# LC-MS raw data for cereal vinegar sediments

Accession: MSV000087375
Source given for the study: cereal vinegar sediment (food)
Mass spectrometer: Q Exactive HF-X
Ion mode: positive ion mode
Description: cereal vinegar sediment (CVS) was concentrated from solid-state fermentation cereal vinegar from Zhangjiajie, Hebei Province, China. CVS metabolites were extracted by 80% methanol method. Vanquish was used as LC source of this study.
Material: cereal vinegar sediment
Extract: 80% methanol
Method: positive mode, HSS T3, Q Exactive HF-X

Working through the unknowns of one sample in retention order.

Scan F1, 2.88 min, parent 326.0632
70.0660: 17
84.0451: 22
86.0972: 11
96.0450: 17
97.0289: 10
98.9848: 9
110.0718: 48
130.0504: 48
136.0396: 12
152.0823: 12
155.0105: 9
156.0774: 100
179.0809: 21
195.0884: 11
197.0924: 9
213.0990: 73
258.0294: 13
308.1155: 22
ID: Low-mass fragments fit 156.0774 C6H10N3O2+, 152.0823 C7H10N3O+, 130.0504 C5H8NO3+, 110.0718 C5H8N3+, 97.0289 C5H5O2+, 96.0450 C5H6NO+, 86.0972 C5H12N+, 84.0451 C4H6NO+, 70.0660 C4H8N+. Often a marker: 110.0718 (histidine immonium), 84.0451 (glutamate or glutamine fragment), 70.0660 (proline immonium); isomers are possible. Formula: undetermined. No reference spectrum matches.

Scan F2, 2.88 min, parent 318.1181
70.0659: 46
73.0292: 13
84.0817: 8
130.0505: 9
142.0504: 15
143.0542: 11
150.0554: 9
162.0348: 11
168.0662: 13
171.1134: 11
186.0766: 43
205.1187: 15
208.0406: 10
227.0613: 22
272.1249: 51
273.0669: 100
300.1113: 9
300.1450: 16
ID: Tentative composition C13H20NO8+. This ion alone may not settle the call.

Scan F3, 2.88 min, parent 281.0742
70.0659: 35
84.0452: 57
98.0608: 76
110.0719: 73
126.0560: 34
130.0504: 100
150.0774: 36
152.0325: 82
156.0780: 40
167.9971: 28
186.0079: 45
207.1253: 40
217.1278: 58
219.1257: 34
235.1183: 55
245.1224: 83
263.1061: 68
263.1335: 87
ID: Tentative composition C10H14N2NaO6+.

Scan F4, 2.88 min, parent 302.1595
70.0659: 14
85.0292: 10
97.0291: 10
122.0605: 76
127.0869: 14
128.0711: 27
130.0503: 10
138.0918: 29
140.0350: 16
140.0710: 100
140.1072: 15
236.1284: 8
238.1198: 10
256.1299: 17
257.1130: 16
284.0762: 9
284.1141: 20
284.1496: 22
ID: C14H24NO6+; most likely C14H23NO6 as [M+H]+. No structure assigned. Estimated probability 0.86.
Annotated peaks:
  70.0659 C4H8N+
  85.0292 C4H5O2+
  97.0291 C5H5O2+
  122.0605 C7H8NO+
  128.0711 C6H10NO2+
  130.0503 C5H8NO3+
  138.0918 C8H12NO+
  140.0350 C6H6NO3+
  140.0710 C7H10NO2+
  140.1072 C8H14NO+
  236.1284 C13H18NO3+ (CH6O3 lost)
  284.1496 C14H22NO5+ (H2O lost)

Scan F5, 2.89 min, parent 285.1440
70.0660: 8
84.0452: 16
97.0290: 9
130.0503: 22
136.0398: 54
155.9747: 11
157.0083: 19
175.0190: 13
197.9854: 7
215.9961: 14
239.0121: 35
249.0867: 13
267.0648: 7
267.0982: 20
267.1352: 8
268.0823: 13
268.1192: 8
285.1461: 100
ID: Tentative composition C13H21N2O5+.

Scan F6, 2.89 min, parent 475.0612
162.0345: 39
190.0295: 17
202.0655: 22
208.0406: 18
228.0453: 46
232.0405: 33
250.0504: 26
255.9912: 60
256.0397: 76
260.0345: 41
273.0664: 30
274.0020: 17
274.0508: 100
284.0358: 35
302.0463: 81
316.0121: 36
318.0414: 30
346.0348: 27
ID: Formula: undetermined. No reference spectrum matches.

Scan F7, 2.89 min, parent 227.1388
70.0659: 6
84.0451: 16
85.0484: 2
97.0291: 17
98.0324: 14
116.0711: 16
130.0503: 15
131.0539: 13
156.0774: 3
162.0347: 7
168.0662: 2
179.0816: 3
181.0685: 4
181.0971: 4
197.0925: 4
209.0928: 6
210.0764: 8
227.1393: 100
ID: Tentative composition C11H19N2O3+. This ion alone may not settle the call. Estimated probability 0.73.
Annotated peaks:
  70.0659 C4H8N+
  84.0451 C4H6NO+
  97.0291 C5H5O2+
  116.0711 C5H10NO2+
  130.0503 C5H8NO3+ (C6H11N lost)
  168.0662 C8H10NO3+ (C3H9N lost)
  179.0816 C9H11N2O2+ (C2H8O lost)
  181.0971 C9H13N2O2+ (C2H6O lost)
  197.0925 C9H13N2O3+ (C2H6 lost)
  227.1393 C11H19N2O3+ (precursor)

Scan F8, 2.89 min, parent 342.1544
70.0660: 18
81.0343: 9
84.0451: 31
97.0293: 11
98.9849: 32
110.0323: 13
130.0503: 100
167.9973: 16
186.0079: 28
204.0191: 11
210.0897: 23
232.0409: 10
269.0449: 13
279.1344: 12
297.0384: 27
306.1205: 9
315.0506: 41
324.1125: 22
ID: Tentative composition C16H24NO7+.

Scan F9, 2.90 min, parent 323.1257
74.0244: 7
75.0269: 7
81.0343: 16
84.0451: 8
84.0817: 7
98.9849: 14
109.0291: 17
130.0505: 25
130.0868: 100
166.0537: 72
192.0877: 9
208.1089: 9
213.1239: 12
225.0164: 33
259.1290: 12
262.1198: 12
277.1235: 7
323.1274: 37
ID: Low-mass fragments fit 130.0868 C6H12NO2+, 130.0505 C5H8NO3+, 109.0291 C6H5O2+, 84.0817 C5H10N+, 84.0451 C4H6NO+, 81.0343 C5H5O+, 74.0244 C2H4NO2+. Formula: undetermined. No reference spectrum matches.

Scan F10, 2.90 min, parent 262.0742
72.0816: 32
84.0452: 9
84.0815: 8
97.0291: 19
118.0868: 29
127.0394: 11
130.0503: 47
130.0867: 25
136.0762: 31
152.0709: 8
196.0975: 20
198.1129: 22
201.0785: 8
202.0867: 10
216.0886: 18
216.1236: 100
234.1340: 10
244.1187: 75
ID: Tentative composition C10H16NO5S+. This spectrum alone may not be enough to confirm it. Estimated probability 0.56.
Annotated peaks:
  72.0816 C4H10N+
  84.0452 C4H6NO+
  84.0815 C5H10N+
  97.0291 C5H5O2+
  118.0868 C5H12NO2+
  127.0394 C6H7O3+
  130.0503 C5H8NO3+
  130.0867 C6H12NO2+
  136.0762 C8H10NO+
  152.0709 C8H10NO2+
  196.0975 C10H14NO3+ (H2O2S lost)
  198.1129 C10H16NO3+ (O2S lost)
  216.0886 C9H14NO5+ (CH2S lost)

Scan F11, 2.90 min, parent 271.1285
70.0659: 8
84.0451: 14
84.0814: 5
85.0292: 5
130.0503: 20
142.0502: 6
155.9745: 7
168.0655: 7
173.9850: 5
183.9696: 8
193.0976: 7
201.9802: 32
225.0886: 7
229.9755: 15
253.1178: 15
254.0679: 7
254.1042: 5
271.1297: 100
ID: Ion formula C12H19N2O5+; adduct and structure open. This ion alone may not settle the call.

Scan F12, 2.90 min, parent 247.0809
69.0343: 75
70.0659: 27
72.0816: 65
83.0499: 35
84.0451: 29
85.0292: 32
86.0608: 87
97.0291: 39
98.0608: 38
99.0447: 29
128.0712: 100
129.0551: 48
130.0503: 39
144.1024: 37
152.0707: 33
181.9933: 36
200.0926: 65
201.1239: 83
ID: Mass differences fit C6H10O5 to 85.0292. Low-mass fragments fit 130.0503 C5H8NO3+, 129.0551 C6H9O3+, 128.0712 C6H10NO2+, 99.0447 C5H7O2+, 98.0608 C5H8NO+, 97.0291 C5H5O2+, 86.0608 C4H8NO+, 85.0292 C4H5O2+, 84.0451 C4H6NO+, 83.0499 C5H7O+, 72.0816 C4H10N+, 70.0659 C4H8N+, 69.0343 C4H5O+. Often a marker: 84.0451 (glutamate or glutamine fragment), 70.0659 (proline immonium); isomers are possible. Formula: undetermined. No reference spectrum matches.

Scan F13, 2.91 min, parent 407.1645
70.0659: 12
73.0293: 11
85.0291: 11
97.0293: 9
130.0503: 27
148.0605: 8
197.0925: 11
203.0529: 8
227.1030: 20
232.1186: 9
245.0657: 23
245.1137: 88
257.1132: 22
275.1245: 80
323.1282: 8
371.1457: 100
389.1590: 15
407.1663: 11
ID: C16H27N2O10+; most likely C16H26N2O10 as [M+H]+. No structure assigned. Estimated probability 0.74.
Annotated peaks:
  70.0659 C4H8N+
  73.0293 C3H5O2+
  85.0291 C4H5O2+
  97.0293 C5H5O2+
  130.0503 C5H8NO3+
  148.0605 C5H10NO4+
  197.0925 C9H13N2O3+
  203.0529 C3H11N2O8+
  227.1030 C10H15N2O4+
  232.1186 C10H18NO5+
  245.1137 C10H17N2O5+
  275.1245 C11H19N2O6+
  371.1457 C16H23N2O8+ (2 H2O lost)
  407.1663 C16H27N2O10+ (precursor)

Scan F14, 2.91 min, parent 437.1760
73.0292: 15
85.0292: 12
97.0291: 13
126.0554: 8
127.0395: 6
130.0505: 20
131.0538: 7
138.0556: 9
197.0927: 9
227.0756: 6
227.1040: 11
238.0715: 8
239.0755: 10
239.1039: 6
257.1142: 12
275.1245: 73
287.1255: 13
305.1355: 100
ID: C17H29N2O11+; most likely C17H28N2O11 as [M+H]+. No structure assigned. Estimated probability 0.72.
Annotated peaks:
  73.0292 C3H5O2+
  85.0292 C4H5O2+
  97.0291 C5H5O2+
  126.0554 C6H8NO2+
  127.0395 C6H7O3+
  130.0505 C5H8NO3+
  138.0556 C7H8NO2+
  197.0927 C9H13N2O3+
  227.1040 C10H15N2O4+
  238.0715 C11H12NO5+
  239.1039 C11H15N2O4+
  257.1142 C11H17N2O5+
  275.1245 C11H19N2O6+
  287.1255 C12H19N2O6+
  305.1355 C12H21N2O7+

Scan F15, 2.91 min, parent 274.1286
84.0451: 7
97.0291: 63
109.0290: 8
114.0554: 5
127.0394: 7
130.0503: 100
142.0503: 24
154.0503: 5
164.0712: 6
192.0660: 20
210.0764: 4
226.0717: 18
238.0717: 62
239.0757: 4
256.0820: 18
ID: Tentative composition C12H20NO6+. Estimated probability 0.90.
Annotated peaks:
  84.0451 C4H6NO+
  97.0291 C5H5O2+
  109.0290 C6H5O2+
  114.0554 C5H8NO2+
  127.0394 C6H7O3+
  130.0503 C5H8NO3+
  142.0503 C6H8NO3+
  154.0503 C7H8NO3+
  164.0712 C9H10NO2+
  192.0660 C10H10NO3+ (C2H10O3 lost)
  210.0764 C10H12NO4+ (C2H8O2 lost)
  226.0717 C10H12NO5+ (C2H8O lost)

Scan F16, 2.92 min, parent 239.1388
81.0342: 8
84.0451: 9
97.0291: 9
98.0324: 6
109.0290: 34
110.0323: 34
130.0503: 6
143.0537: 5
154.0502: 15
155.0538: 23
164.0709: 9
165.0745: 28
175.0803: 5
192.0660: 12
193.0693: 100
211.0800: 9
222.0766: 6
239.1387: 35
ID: Tentative composition C12H19N2O3+. This spectrum alone may not be enough to confirm it.

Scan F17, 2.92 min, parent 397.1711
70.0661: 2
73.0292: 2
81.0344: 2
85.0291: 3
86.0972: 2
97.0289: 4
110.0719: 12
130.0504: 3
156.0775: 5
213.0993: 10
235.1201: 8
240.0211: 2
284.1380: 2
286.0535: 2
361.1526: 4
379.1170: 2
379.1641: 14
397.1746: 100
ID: Mass differences fit 2 H2O to 361.1526, C6H10O5 to 235.1201. Candidate ion formulas, none certain: C17H25N4O7+ (78% of fragment height). The first would be C17H24N4O7 as [M+H]+. If C17H25N4O7+: assigned ions: 379.1641 C17H23N4O6+, 361.1526 C17H21N4O5+, 235.1201 C11H15N4O2+, 213.0993 C8H13N4O3+, 156.0775 C6H10N3O2+, 130.0504 C5H8NO3+, 110.0719 C5H8N3+, 97.0289 C5H5O2+, 86.0972 C5H12N+, 85.0291 C4H5O2+, 81.0344 C5H5O+, 73.0292 C3H5O2+, 70.0661 C4H8N+. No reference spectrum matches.

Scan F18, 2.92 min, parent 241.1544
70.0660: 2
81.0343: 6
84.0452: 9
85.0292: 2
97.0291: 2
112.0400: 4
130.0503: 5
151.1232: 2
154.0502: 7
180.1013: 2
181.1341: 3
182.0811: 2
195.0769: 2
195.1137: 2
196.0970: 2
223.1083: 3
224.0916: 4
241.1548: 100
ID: Tentative composition C12H21N2O3+. This ion alone may not settle the call. Estimated probability 0.69.
Annotated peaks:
  70.0660 C4H8N+
  81.0343 C5H5O+
  84.0452 C4H6NO+
  85.0292 C4H5O2+
  97.0291 C5H5O2+
  112.0400 C5H6NO2+
  130.0503 C5H8NO3+
  151.1232 C9H15N2+ (C3H6O3 lost)
  154.0502 C7H8NO3+ (C5H13N lost)
  181.1341 C10H17N2O+ (C2H4O2 lost)
  182.0811 C9H12NO3+ (C3H9N lost)
  195.1137 C10H15N2O2+ (C2H6O lost)
  196.0970 C10H14NO3+ (C2H7N lost)
  241.1548 C12H21N2O3+ (precursor)

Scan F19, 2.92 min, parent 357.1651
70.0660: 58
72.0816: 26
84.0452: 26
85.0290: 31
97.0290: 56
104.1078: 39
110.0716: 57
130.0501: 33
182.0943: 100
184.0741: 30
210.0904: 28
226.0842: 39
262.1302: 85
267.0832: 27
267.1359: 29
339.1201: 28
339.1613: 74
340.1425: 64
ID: Low-mass fragments fit 130.0501 C5H8NO3+, 110.0716 C5H8N3+, 104.1078 C5H14NO+, 97.0290 C5H5O2+, 85.0290 C4H5O2+, 84.0452 C4H6NO+, 72.0816 C4H10N+, 70.0660 C4H8N+. Often a marker: 110.0716 (histidine immonium), 104.1078 (choline), 84.0452 (glutamate or glutamine fragment); isomers are possible. Formula: undetermined. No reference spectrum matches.

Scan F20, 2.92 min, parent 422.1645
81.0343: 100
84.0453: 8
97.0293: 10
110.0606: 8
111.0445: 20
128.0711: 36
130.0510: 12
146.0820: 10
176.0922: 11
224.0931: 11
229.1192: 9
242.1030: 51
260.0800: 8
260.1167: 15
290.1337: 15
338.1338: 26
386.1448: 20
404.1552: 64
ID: Mass differences fit H2O to 404.1552, 2 H2O to 386.1448, C6H12O6 to 242.1030. Low-mass fragments fit 146.0820 C6H12NO3+, 130.0510 C5H8NO3+, 128.0711 C6H10NO2+, 111.0445 C6H7O2+, 110.0606 C6H8NO+, 97.0293 C5H5O2+, 84.0453 C4H6NO+, 81.0343 C5H5O+. Formula: undetermined. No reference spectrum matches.

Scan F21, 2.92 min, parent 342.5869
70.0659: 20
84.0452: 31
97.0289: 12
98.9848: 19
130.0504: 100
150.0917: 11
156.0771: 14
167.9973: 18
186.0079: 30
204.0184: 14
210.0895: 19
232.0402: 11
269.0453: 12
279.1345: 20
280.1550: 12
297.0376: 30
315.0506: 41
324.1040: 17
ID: Low-mass fragments fit 130.0504 C5H8NO3+, 97.0289 C5H5O2+, 84.0452 C4H6NO+, 70.0659 C4H8N+. Often a marker: 84.0452 (glutamate or glutamine fragment), 70.0659 (proline immonium); isomers are possible. Formula: undetermined. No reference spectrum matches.

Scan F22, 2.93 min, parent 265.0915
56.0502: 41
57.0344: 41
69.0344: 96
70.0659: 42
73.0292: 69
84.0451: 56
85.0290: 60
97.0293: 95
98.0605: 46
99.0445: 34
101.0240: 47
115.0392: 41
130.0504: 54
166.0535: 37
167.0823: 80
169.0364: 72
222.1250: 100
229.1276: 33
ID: Mass differences fit C6H12O6 to 85.0290. Low-mass fragments fit 167.0823 C8H11N2O2+, 130.0504 C5H8NO3+, 115.0392 C5H7O3+, 101.0240 C4H5O3+, 99.0445 C5H7O2+, 98.0605 C5H8NO+, 97.0293 C5H5O2+, 85.0290 C4H5O2+, 84.0451 C4H6NO+, 73.0292 C3H5O2+, 70.0659 C4H8N+, 56.0502 C3H6N+. Often a marker: 84.0451 (glutamate or glutamine fragment), 70.0659 (proline immonium); isomers are possible. Formula: undetermined. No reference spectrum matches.

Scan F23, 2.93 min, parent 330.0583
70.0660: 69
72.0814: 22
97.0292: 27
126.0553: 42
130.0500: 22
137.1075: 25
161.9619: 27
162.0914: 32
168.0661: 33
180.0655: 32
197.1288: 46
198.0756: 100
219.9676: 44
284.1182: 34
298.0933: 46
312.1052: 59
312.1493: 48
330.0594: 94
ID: Tentative composition C11H17KNO8+. This ion alone may not settle the call.

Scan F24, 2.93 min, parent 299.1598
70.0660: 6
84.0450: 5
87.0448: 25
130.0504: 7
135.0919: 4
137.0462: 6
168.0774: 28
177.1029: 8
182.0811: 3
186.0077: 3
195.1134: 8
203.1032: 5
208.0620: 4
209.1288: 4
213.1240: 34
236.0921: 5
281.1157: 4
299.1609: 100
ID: Tentative composition C14H23N2O5+. Estimated probability 0.72.
Annotated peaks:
  70.0660 C4H8N+
  84.0450 C4H6NO+
  87.0448 C4H7O2+
  130.0504 C5H8NO3+
  135.0919 C8H11N2+
  177.1029 C10H13N2O+
  182.0811 C9H12NO3+
  195.1134 C10H15N2O2+
  203.1032 C8H15N2O4+ (C6H8O lost)
  209.1288 C11H17N2O2+ (C3H6O3 lost)
  213.1240 C10H17N2O3+ (C4H6O2 lost)
  236.0921 C12H14NO4+ (C2H9NO lost)
  299.1609 C14H23N2O5+ (precursor)

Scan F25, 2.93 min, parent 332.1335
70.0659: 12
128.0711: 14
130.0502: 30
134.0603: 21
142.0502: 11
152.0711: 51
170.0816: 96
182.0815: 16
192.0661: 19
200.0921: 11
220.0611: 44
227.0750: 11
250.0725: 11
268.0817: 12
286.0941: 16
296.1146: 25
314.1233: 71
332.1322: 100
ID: Mass differences fit 2 H2O to 296.1146, C2H6O to 286.0941, C6H10O5 to 170.0816, C6H12O6 to 152.0711. Low-mass fragments fit 170.0816 C8H12NO3+, 152.0711 C8H10NO2+, 142.0502 C6H8NO3+, 130.0502 C5H8NO3+, 128.0711 C6H10NO2+, 70.0659 C4H8N+. Formula: undetermined. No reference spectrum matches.
